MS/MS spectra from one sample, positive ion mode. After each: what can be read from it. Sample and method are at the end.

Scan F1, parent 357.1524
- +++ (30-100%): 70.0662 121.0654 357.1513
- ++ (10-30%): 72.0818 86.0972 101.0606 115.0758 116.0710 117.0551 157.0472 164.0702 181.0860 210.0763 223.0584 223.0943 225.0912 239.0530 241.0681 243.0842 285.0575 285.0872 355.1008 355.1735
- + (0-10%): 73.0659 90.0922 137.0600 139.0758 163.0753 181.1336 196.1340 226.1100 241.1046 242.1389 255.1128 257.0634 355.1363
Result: Small ions: 117.0551 C5H9O3+, 116.0710 C5H10NO2+, 115.0758 C6H11O2+, 101.0606 C5H9O2+, 90.0922 C4H12NO+, 86.0972 C5H12N+, 73.0659 C4H9O+, 72.0818 C4H10N+, 70.0662 C4H8N+. Often a marker: 86.0972 (leucine or isoleucine immonium), 70.0662 (proline immonium); isomers are possible. Formula: undetermined. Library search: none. Observed at 4.2 min.

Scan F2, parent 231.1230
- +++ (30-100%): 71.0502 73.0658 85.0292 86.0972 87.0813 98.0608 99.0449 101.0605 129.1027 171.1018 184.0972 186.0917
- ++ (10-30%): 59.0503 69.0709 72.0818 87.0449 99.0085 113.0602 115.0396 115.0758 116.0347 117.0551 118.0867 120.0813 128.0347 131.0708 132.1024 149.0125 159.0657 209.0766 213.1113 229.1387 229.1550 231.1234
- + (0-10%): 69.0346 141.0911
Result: Mass differences fit C2H4O2 to 171.1018, C6H10O5 to 69.0709. Small ions: 131.0708 C6H11O3+, 129.1027 C6H13N2O+, 120.0813 C8H10N+, 117.0551 C5H9O3+, 115.0758 C6H11O2+, 115.0396 C5H7O3+, 113.0602 C6H9O2+, 101.0605 C5H9O2+, 99.0449 C5H7O2+, 99.0085 C4H3O3+, 98.0608 C5H8NO+, 87.0813 C5H11O+, 87.0449 C4H7O2+, 86.0972 C5H12N+, 85.0292 C4H5O2+, 73.0658 C4H9O+, 72.0818 C4H10N+, 71.0502 C4H7O+, 69.0709 C5H9+. Often a marker: 86.0972 (leucine or isoleucine immonium); isomers are possible. Formula: undetermined. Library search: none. Observed at 4.2 min.

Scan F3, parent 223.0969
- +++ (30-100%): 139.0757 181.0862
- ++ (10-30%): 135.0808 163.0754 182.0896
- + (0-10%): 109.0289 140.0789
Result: Ion C12H15O4+, likely [M+H]+ of C12H14O4; structure open. Confidence 0.77. Observed at 4.2 min.
Annotated peaks: 109.0289 = C6H5O2+ | 139.0757 = C8H11O2+ (C4H4O2 lost) | 163.0754 = C10H11O2+ (C2H4O2 lost) | 181.0862 = C10H13O3+ (C2H2O lost)

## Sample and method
Sample origin: Fusarium fujikuroi
Acquired on: Q Exactive
Study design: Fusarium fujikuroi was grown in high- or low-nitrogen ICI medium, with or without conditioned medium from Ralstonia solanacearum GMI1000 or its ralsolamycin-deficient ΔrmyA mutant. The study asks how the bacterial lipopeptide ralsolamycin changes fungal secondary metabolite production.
Run details: treatment: conditioned medium of R. solanacearum GMI1000 (ralsolamycin producer); material: culture extract; medium: low-nitrogen ICI medium (6 mM NH4NO3)
Dataset: Fusarium
